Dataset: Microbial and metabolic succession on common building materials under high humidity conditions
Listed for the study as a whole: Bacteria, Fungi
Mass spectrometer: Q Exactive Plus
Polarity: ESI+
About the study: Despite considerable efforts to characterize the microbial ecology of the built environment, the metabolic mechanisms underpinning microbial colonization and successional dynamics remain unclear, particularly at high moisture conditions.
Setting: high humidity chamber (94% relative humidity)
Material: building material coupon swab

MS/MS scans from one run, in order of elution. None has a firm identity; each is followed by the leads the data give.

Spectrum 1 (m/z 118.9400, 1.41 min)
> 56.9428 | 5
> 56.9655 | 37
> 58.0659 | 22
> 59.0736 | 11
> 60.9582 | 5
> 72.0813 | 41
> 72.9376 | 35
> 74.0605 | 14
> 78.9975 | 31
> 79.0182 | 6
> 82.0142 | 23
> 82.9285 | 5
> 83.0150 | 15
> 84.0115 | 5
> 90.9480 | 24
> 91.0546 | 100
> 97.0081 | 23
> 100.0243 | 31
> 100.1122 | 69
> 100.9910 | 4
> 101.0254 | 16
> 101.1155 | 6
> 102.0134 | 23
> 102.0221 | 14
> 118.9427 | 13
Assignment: No confident match or formula.

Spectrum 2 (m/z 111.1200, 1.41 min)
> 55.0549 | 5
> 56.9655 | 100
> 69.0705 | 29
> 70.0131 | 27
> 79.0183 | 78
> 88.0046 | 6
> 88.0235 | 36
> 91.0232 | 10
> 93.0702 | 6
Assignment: Unknown.

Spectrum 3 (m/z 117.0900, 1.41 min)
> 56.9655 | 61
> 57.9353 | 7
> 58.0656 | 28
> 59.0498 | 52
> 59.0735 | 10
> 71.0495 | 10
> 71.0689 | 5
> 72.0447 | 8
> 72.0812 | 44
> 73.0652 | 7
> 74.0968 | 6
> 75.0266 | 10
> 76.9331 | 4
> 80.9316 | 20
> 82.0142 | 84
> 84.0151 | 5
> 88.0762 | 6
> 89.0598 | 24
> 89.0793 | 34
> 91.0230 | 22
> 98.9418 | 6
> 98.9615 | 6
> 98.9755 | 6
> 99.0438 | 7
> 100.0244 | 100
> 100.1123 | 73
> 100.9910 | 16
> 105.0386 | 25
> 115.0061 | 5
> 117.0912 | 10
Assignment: Tentative composition C6H13O2+. Much of the strong signal is not assigned to this ion.

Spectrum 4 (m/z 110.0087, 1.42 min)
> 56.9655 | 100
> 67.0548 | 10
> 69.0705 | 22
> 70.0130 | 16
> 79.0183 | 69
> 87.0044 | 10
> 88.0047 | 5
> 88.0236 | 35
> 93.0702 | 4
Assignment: Unassigned.

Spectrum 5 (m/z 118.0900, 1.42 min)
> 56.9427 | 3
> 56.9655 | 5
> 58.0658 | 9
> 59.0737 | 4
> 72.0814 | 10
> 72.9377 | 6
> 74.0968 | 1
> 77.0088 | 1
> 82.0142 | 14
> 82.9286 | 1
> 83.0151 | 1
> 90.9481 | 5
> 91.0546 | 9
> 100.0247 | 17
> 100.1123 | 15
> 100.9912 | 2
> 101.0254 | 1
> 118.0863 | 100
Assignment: No annotation.

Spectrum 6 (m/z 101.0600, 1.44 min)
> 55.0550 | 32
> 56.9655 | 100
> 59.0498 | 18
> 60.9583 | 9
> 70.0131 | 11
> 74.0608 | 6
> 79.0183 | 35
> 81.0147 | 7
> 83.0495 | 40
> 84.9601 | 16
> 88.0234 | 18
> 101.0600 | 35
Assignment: Tentative composition C5H9O2+. Much of the strong signal is not assigned to this ion.

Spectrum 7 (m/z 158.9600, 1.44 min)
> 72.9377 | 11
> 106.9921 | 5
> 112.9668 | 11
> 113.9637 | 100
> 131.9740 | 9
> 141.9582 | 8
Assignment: Likely inorganic or metal-containing ion.

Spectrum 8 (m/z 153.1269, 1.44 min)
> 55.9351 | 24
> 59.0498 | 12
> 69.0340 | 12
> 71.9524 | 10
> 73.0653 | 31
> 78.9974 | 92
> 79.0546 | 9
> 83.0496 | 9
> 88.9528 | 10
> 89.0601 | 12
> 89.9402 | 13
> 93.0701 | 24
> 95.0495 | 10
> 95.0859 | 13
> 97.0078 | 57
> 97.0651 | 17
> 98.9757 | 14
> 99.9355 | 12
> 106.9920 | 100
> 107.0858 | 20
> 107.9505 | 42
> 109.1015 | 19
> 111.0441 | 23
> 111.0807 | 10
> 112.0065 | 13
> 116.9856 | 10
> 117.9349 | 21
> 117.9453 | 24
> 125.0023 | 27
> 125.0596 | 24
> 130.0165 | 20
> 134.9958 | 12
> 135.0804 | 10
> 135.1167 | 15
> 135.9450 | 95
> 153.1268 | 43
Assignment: C10H17O+; most likely C10H16O as [M+H]+. No structure assigned. Much of the strong signal is not assigned to this ion.

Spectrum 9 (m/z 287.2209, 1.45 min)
> 59.9708 | 5
> 69.0704 | 64 C5H9+
> 84.9599 | 6
> 95.0498 | 7 C6H7O+
> 98.9846 | 10
> 107.0492 | 26 C7H7O+
> 111.1167 | 57 C8H15+
> 119.0854 | 100 C9H11+
> 124.9996 | 6
> 135.0804 | 26 C9H11O+
> 136.8471 | 7
> 160.9759 | 8
> 166.9631 | 9
> 219.0904 | 31
> 241.0368 | 11
Assignment: Likely 2,2,4-Trimethyl-1,3-pentadienol diisobutyrate, CC(C)C(=O)OCC(C)(C)C(OC(=O)C(C)C)C(C)C (C16H30O4, [M+H]+).
Ranked candidates for C16H30O4 [M+H]+: 2,2,4-Trimethyl-1,3-pentadienol diisobutyrate, CC(C)C(=O)OCC(C)(C)C(OC(=O)C(C)C)C(C)C, p=79% | other, p=21%

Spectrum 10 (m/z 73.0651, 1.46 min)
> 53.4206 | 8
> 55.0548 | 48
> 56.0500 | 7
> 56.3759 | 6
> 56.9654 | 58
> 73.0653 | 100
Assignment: Composition C4H9O+; not identified further. This scan alone may not settle the call.

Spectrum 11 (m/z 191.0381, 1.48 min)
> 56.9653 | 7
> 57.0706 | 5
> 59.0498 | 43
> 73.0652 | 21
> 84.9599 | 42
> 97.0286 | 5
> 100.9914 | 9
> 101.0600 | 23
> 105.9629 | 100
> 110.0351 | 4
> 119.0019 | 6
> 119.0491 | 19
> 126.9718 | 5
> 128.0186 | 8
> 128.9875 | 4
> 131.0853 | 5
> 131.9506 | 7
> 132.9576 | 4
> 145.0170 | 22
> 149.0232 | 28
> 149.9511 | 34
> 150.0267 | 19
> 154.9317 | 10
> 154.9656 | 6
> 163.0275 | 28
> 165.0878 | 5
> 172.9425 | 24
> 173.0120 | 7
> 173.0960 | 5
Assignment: Low-mass fragments fit 59.0498 C3H7O+, 57.0706 C4H9+.

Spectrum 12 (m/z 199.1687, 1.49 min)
> 55.0547 | 7 C4H7+
> 69.0340 | 16 C4H5O+
> 69.0704 | 100 C5H9+
> 74.0969 | 17
> 83.0857 | 6 C6H11+
> 85.0287 | 12 C4H5O2+
> 96.9611 | 8
> 98.9754 | 12
> 111.1169 | 49 C8H15+ loss of C4H8O2
> 114.9716 | 7
> 119.0176 | 6
> 121.1011 | 6 C9H13+ loss of C3H10O2
> 128.9508 | 8
> 135.9456 | 7
> 140.0233 | 5
> 158.9612 | 6
> 158.9968 | 8
> 161.0280 | 7
> 170.9962 | 7
Assignment: C12H23O2+; most likely C12H22O2 as [M+H]+. No structure assigned.

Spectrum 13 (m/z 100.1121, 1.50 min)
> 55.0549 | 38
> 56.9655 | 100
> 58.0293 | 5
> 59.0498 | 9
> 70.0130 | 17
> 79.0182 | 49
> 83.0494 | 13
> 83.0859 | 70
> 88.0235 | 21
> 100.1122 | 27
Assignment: Composition C6H14N+; not identified further.

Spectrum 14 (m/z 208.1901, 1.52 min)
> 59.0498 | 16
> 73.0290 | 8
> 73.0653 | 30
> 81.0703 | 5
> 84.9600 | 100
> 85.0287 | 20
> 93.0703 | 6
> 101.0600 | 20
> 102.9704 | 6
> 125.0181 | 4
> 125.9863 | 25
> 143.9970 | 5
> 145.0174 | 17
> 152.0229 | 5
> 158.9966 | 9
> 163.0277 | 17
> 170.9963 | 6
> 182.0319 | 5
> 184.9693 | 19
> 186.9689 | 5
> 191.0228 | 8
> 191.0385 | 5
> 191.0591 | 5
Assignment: Tentative composition C10H26NO3+. This scan alone may not settle the call. Much of the strong signal is not assigned to this ion.

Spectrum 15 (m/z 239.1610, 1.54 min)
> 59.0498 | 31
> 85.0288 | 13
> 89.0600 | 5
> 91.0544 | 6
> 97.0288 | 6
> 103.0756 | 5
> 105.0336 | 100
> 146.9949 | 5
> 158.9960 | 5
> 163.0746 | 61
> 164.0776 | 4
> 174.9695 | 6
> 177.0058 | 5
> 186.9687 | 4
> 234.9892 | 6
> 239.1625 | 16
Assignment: Low-mass fragments fit 89.0600 C4H9O2+, 59.0498 C3H7O+.

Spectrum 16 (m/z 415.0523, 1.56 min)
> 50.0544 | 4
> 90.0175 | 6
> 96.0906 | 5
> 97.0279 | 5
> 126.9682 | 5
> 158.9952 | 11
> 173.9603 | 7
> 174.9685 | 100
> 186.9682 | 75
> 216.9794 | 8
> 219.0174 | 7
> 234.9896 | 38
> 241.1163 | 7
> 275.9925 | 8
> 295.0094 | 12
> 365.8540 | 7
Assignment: Likely inorganic or metal-containing ion.
